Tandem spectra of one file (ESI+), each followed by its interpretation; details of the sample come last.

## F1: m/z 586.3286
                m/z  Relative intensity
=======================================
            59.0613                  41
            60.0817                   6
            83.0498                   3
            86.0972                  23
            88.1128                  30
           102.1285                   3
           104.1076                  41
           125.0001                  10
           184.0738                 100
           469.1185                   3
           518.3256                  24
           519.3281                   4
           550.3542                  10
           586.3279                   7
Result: Losses from the precursor: HCl to 550.3542. Low-mass fragments fit 104.1076 C5H14NO+, 88.1128 C5H14N+, 86.0972 C5H12N+, 60.0817 C3H10N+, 59.0613 C2H7N2+. Commonly read as 104.1076 (choline), though other structures fit. Observed at 2.4 min.

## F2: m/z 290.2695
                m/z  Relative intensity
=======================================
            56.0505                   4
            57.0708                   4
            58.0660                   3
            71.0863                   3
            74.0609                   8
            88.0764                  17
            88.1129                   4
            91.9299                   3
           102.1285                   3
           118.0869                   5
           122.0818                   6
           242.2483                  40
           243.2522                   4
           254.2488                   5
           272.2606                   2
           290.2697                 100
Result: Likely formula C16H35NO3 ([M+H]+, ion C16H36NO3+). Likely class: Organonitrogen compounds. Observed at 2.4 min.
Ranked candidates for C16H35NO3 [M+H]+: N,N-bis(2-hydroxyethyl)dodecan-1-amine oxide, CCCCCCCCCCCC[N+]([O-])(CCO)CCO, p=0.49; other, p=0.51
Peak assignments: 56.0505 = C3H6N+; 57.0708 = C4H9+; 58.0660 = C3H8N+; 71.0863 = C5H11+; 74.0609 = C3H8NO+; 88.0764 = C4H10NO+; 88.1129 = C5H14N+; 102.1285 = C6H16N+; 118.0869 = C5H12NO2+; 122.0818 = C4H12NO3+; 242.2483 = C15H32NO+ loss of CH4O2; 254.2488 = C16H32NO+ loss of 2 H2O; 272.2606 = C16H34NO2+ loss of H2O; 290.2697 = C16H36NO3+ (precursor)

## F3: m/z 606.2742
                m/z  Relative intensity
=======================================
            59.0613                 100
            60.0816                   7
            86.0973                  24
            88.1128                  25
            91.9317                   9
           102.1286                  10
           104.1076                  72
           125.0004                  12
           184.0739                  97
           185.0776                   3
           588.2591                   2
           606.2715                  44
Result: Low-mass fragments fit 104.1076 C5H14NO+, 102.1286 C6H16N+, 88.1128 C5H14N+, 86.0973 C5H12N+, 60.0816 C3H10N+, 59.0613 C2H7N2+. Commonly read as 104.1076 (choline), though other structures fit. Observed at 2.4 min.

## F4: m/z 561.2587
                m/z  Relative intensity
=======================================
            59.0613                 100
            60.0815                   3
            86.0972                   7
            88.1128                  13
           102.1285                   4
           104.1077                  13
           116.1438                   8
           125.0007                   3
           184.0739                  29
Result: Low-mass fragments fit 116.1438 C7H18N+, 104.1077 C5H14NO+, 88.1128 C5H14N+, 86.0972 C5H12N+, 59.0613 C2H7N2+. Observed at 2.5 min.

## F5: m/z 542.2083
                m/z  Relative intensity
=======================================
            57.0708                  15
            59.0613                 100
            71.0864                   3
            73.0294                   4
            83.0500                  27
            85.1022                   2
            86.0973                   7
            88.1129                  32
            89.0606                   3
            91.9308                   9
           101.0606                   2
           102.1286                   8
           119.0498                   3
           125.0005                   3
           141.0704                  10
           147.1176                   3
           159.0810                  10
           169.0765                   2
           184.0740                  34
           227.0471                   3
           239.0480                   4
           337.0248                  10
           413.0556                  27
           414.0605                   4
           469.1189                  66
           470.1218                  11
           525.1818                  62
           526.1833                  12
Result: Best ion formula, uncertain: C25H38NO8P2+. Observed at 2.5 min.
Peak assignments: 57.0708 = C4H9+; 73.0294 = C3H5O2+; 83.0500 = C5H7O+; 141.0704 = C11H9+; 159.0810 = C11H11O+; 337.0248 = C11H15O8P2+; 413.0556 = C17H19O8P2+; 469.1189 = C21H27O8P2+ loss of C4H11N; 525.1818 = C25H35O8P2+ loss of NH3

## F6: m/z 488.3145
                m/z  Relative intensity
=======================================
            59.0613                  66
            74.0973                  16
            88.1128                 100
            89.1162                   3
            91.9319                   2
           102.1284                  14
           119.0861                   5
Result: Low-mass fragments fit 102.1284 C6H16N+, 88.1128 C5H14N+, 74.0973 C4H12N+, 59.0613 C2H7N2+. Observed at 2.5 min.

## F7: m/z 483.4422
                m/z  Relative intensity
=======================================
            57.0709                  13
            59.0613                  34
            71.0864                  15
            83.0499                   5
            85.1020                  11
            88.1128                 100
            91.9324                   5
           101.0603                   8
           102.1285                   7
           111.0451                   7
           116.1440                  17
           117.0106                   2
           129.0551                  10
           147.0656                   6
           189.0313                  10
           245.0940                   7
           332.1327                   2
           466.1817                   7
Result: Likely formula C30H58O4 ([M+H]+, ion C30H59O4+). Some main peaks are unassigned, so the spectrum may be mixed. Observed at 2.5 min.

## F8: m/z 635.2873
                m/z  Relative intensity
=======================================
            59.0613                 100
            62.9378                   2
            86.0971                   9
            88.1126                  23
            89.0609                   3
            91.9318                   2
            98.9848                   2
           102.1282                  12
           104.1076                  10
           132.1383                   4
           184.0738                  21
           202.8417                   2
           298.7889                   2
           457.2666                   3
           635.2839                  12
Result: Low-mass fragments fit 104.1076 C5H14NO+, 102.1282 C6H16N+, 88.1126 C5H14N+, 86.0971 C5H12N+, 59.0613 C2H7N2+. Observed at 2.5 min.

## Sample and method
Source: Homo sapiens
Mass spectrometer: Q-Exactive
Preparation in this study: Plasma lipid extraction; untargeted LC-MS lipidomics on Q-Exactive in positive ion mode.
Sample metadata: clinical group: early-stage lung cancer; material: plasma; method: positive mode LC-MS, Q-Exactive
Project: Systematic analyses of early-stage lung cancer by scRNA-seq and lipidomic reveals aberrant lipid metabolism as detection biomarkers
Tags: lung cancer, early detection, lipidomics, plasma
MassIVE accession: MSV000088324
